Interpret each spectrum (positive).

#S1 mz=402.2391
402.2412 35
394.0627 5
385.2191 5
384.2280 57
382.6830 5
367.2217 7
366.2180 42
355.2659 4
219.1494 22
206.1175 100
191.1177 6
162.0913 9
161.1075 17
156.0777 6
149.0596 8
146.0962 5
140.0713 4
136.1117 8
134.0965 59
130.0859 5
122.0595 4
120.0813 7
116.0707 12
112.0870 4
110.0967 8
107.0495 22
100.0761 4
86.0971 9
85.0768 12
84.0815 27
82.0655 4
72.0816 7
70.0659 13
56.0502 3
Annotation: Formula candidates: C22H32N3O4+, score 0.54. The first would be C22H31N3O4 as [M+H]+. Under C22H32N3O4+: fragment formulas: 384.2280 C22H30N3O3+, 366.2180 C22H28N3O2+, 219.1494 C13H19N2O+, 206.1175 C12H16NO2+, 191.1177 C11H15N2O+, 162.0913 C10H12NO+, 161.1075 C10H13N2+, 156.0777 C6H10N3O2+, 149.0596 C9H9O2+, 146.0962 C10H12N+, 140.0713 C7H10NO2+, 136.1117 C9H14N+, 134.0965 C9H12N+, 130.0859 C6H12NO2+, 120.0813 C8H10N+, 116.0707 C5H10NO2+, 112.0870 C5H10N3+, 110.0967 C7H12N+, 107.0495 C7H7O+, 100.0761 C5H10NO+, 86.0971 C5H12N+, 85.0768 C4H9N2+, 84.0815 C5H10N+, 82.0655 C5H8N+, 72.0816 C4H10N+, 70.0659 C4H8N+. Neutral losses: 2 H2O to 366.2180. It comes off at 173 s.

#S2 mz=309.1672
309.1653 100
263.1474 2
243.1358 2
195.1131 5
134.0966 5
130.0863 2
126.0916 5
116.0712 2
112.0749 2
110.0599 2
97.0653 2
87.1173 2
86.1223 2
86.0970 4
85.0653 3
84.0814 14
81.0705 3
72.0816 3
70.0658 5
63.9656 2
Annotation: Fragments with one fitting formula: 134.0966 C9H12N+, 130.0863 C6H12NO2+, 126.0916 C7H12NO+, 116.0712 C5H10NO2+, 110.0599 C6H8NO+, 97.0653 C6H9O+, 87.1173 C6H15+, 86.0970 C5H12N+, 85.0653 C5H9O+, 84.0814 C5H10N+, 81.0705 C6H9+. It comes off at 175 s.

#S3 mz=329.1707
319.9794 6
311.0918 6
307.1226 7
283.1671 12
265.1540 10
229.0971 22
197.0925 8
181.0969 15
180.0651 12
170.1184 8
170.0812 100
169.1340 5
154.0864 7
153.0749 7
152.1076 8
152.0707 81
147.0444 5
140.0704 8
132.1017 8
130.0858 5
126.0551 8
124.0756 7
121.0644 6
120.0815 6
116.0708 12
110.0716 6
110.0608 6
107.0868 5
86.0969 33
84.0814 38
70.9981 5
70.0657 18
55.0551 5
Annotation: C15H25N2O6+; most likely C15H24N2O6 as [M+H]+. No structure assigned. Likely class: Carboxylic acids and derivatives. It comes off at 176 s.
Peaks:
- m/z 55.0551 C4H7+
- m/z 70.0657 C4H8N+
- m/z 84.0814 C5H10N+
- m/z 86.0969 C5H12N+
- m/z 110.0608 C6H8NO+
- m/z 116.0708 C5H10NO2+
- m/z 120.0815 C8H10N+
- m/z 121.0644 C8H9O+
- m/z 124.0756 C7H10NO+
- m/z 126.0551 C6H8NO2+
- m/z 130.0858 C6H12NO2+
- m/z 132.1017 C6H14NO2+
- m/z 140.0704 C7H10NO2+
- m/z 147.0444 C9H7O2+
- m/z 152.0707 C8H10NO2+
- m/z 152.1076 C9H14NO+
- m/z 154.0864 C8H12NO2+
- m/z 169.1340 C9H17N2O+
- m/z 170.0812 C8H12NO3+
- m/z 170.1184 C9H16NO2+
- m/z 180.0651 C9H10NO3+
- m/z 181.0969 C9H13N2O2+
- m/z 197.0925 C9H13N2O3+
- m/z 229.0971 C13H13N2O2+

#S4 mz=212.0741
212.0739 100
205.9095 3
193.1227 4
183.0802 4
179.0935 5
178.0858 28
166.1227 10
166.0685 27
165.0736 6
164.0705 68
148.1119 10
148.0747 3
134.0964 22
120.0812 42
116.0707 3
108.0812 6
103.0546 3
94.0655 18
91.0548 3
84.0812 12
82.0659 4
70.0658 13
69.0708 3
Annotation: Tentative composition C10H14NO2S+. It comes off at 177 s.
Peaks:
- m/z 69.0708 C5H9+
- m/z 70.0658 C4H8N+
- m/z 82.0659 C5H8N+
- m/z 84.0812 C5H10N+
- m/z 94.0655 C6H8N+
- m/z 103.0546 C8H7+
- m/z 108.0812 C7H10N+
- m/z 116.0707 C5H10NO2+ (C5H4S lost)
- m/z 120.0812 C8H10N+ (C2H4O2S lost)
- m/z 134.0964 C9H12N+ (CH2O2S lost)
- m/z 148.1119 C10H14N+ (O2S lost)
- m/z 164.0705 C9H10NO2+ (CH4S lost)
- m/z 166.0685 C9H12NS+ (CH2O2 lost)
- m/z 178.0858 C10H12NO2+ (H2S lost)
- m/z 212.0739 precursor
Candidates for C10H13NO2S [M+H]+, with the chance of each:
- 2-anilino-4-sulfanylbutanoic acid, O=C(O)C(CCS)Nc1ccccc1, p=0.27
- 3-phenyl-2-(sulfanylmethylamino)propanoic acid, O=C(O)C(Cc1ccccc1)NCS, p=0.17
- something else, p=0.56

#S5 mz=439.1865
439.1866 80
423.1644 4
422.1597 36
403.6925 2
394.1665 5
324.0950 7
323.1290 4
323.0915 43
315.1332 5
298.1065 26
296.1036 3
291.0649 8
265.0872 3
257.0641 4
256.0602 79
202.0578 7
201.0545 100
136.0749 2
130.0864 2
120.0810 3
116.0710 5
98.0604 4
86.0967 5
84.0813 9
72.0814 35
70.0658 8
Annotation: C24H27N2O6+; most likely C24H26N2O6 as [M+H]+. No structure assigned. It comes off at 177 s.
Peaks:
- m/z 70.0658 C4H8N+
- m/z 72.0814 C4H10N+
- m/z 84.0813 C5H10N+
- m/z 86.0967 C5H12N+
- m/z 116.0710 C5H10NO2+
- m/z 201.0545 C12H9O3+
- m/z 256.0602 C14H10NO4+
- m/z 291.0649 C18H11O4+
- m/z 323.0915 C19H15O5+
- m/z 394.1665 C23H24NO5+ (CH3NO lost)
- m/z 422.1597 C24H24NO6+ (NH3 lost)
- m/z 439.1866 precursor

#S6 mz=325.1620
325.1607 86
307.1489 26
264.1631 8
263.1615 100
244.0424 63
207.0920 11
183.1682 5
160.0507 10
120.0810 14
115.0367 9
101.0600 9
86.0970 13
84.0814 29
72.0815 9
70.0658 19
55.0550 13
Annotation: Fragments with one fitting formula: 120.0810 C8H10N+, 101.0600 C5H9O2+, 86.0970 C5H12N+, 84.0814 C5H10N+. It comes off at 178 s.

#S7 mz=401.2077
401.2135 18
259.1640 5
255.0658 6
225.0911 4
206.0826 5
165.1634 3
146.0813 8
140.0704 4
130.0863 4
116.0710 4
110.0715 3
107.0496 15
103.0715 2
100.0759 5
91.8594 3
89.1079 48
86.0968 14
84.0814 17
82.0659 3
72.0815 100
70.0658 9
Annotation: C22H29N2O5+; most likely C22H28N2O5 as [M+H]+. No structure assigned. A better scan would help confirm this. It comes off at 178 s.
Peaks:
- m/z 70.0658 C4H8N+
- m/z 72.0815 C4H10N+
- m/z 84.0814 C5H10N+
- m/z 86.0968 C5H12N+
- m/z 89.1079 C4H13N2+
- m/z 100.0759 C5H10NO+
- m/z 107.0496 C7H7O+
- m/z 116.0710 C5H10NO2+
- m/z 130.0863 C6H12NO2+
- m/z 146.0813 C6H12NO3+
- m/z 225.0911 C15H13O2+
- m/z 255.0658 C15H11O4+
Candidates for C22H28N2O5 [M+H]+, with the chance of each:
- O=C(CCc1ccc(O)cc1)NCCCCNC(=O)CCc1ccc(O)c(O)c1 (in silico), p=0.16
- something else, p=0.84

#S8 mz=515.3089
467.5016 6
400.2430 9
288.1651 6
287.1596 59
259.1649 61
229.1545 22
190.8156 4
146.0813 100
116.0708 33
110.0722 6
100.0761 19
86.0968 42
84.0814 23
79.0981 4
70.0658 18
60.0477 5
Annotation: Fragments with one fitting formula: 146.0813 C6H12NO3+, 116.0708 C5H10NO2+, 100.0761 C5H10NO+, 86.0968 C5H12N+, 84.0814 C5H10N+. It comes off at 178 s.

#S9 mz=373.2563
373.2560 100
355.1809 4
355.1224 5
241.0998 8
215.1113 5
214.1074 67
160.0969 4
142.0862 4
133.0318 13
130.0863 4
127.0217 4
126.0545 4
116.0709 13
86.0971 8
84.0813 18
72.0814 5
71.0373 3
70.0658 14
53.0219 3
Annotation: Fragments with one fitting formula: 160.0969 C7H14NO3+, 142.0862 C7H12NO2+, 130.0863 C6H12NO2+, 116.0709 C5H10NO2+, 86.0971 C5H12N+, 84.0813 C5H10N+, 72.0814 C4H10N+. It comes off at 179 s.

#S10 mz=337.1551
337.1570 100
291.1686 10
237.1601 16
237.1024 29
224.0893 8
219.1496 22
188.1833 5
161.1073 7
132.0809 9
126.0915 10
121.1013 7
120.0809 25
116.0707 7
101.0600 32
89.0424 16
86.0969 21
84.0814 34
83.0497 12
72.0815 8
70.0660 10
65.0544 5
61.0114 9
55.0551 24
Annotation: Fragments with one fitting formula: 161.1073 C10H13N2+, 132.0809 C9H10N+, 126.0915 C7H12NO+, 121.1013 C9H13+, 120.0809 C8H10N+, 116.0707 C5H10NO2+, 101.0600 C5H9O2+, 86.0969 C5H12N+, 84.0814 C5H10N+, 83.0497 C5H7O+. It comes off at 180 s.

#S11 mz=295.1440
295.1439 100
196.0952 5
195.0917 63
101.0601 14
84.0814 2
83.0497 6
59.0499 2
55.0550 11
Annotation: [M+H]+ of C18H18N2O2; best candidate, uncertain: 5-(2-phenylbenzimidazol-1-yl)pentanoic acid, O=C(O)CCCCn1c(-c2ccccc2)nc2ccccc21. It comes off at 180 s.
Peaks:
- m/z 55.0550 C4H7+
- m/z 83.0497 C5H7O+
- m/z 101.0601 C5H9O2+
- m/z 195.0917 C13H11N2+
- m/z 295.1439 precursor
Candidates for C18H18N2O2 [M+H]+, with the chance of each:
- 5-(2-phenylbenzimidazol-1-yl)pentanoic acid, O=C(O)CCCCn1c(-c2ccccc2)nc2ccccc21, p=0.62
- 5-(acridin-9-ylamino)pentanoic acid, O=C(O)CCCCNc1c2ccccc2nc2ccccc12, p=0.03
- something else, p=0.35

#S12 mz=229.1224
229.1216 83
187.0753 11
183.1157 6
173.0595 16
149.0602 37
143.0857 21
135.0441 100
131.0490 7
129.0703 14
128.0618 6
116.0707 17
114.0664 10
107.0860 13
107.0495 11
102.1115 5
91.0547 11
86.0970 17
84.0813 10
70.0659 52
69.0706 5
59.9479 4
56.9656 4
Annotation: Neutral losses: C3H6 to 187.0753, C4H8 to 173.0595. Fragments with one fitting formula: 143.0857 C11H11+, 129.0703 C10H9+, 107.0860 C8H11+, 107.0495 C7H7O+, 91.0547 C7H7+, 86.0970 C5H12N+, 84.0813 C5H10N+. It comes off at 181 s.

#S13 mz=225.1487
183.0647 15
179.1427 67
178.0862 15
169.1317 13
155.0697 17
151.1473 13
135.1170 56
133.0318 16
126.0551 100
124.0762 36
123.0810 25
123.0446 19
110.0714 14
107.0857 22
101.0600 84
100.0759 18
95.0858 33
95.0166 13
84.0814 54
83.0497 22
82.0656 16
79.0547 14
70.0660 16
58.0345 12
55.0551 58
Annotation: Neutral losses: CH2O2 to 179.1427. Fragments with one fitting formula: 135.1170 C10H15+, 123.0810 C8H11O+, 123.0446 C7H7O2+, 107.0857 C8H11+, 101.0600 C5H9O2+, 95.0858 C7H11+, 83.0497 C5H7O+, 79.0547 C6H7+. It comes off at 182 s.

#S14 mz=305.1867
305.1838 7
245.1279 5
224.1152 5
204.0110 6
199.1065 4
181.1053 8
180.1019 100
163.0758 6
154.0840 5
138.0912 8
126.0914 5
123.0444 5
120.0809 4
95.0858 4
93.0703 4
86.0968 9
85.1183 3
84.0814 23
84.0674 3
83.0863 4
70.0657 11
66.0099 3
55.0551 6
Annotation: Tentative composition C17H25N2O3+. A better scan would help confirm this. It comes off at 182 s.
Peaks:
- m/z 55.0551 C4H7+
- m/z 70.0657 C4H8N+
- m/z 84.0814 C5H10N+
- m/z 86.0968 C5H12N+
- m/z 93.0703 C7H9+
- m/z 95.0858 C7H11+
- m/z 120.0809 C8H10N+
- m/z 123.0444 C7H7O2+
- m/z 126.0914 C7H12NO+
- m/z 138.0912 C8H12NO+
- m/z 163.0758 C10H11O2+
- m/z 180.1019 C10H14NO2+
- m/z 245.1279 C14H17N2O2+ (C3H8O lost)
- m/z 305.1838 precursor

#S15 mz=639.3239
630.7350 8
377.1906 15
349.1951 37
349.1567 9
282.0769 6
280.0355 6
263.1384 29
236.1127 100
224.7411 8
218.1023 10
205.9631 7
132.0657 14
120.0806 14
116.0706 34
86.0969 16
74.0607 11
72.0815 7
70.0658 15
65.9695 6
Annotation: C30H47N4O11+; most likely C30H46N4O11 as [M+H]+. No structure assigned. Likely class: Carboxylic acids and derivatives. It comes off at 185 s.
Peaks:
- m/z 70.0658 C4H8N+
- m/z 72.0815 C4H10N+
- m/z 74.0607 C3H8NO+
- m/z 86.0969 C5H12N+
- m/z 116.0706 C5H10NO2+
- m/z 120.0806 C8H10N+
- m/z 132.0657 C5H10NO3+
- m/z 218.1023 C9H16NO5+
- m/z 236.1127 C9H18NO6+
- m/z 263.1384 C14H19N2O3+
- m/z 282.0769 C16H12NO4+
- m/z 349.1567 C9H25N4O10+
- m/z 349.1951 C27H25+
Candidates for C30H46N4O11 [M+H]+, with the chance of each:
- CCC(C)C(NC(=O)C(NCC(=O)C(O)C(O)C(O)CO)C(C)O)C(=O)NC(Cc1ccccc1)C(=O)N1CCCC1C(=O)O (in silico), p=0.12
- CC(C)CC(NC(=O)C(NCC(=O)C(O)C(O)C(O)CO)C(C)O)C(=O)NC(Cc1ccccc1)C(=O)N1CCCC1C(=O)O (in silico), p=0.08
- something else, p=0.80

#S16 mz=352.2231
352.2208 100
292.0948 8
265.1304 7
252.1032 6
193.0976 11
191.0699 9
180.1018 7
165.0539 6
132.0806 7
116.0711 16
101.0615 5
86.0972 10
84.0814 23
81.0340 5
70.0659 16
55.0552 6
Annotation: Fragments with one fitting formula: 132.0806 C9H10N+, 116.0711 C5H10NO2+, 84.0814 C5H10N+, 81.0340 C5H5O+. It comes off at 185 s.

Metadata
Source: Rattus norvegicus
Acquired on: Q Exactive
Time: time point 1
Extract: methanol-water methanol-water (1:1)
Method: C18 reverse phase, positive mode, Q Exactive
Material: feces
Treatment: control diet
Strain: Sprague Dawley
Latitude and longitude as deposited: 42.06 N, 87.67 W
Title: ONR Primary - Stool and Plasma
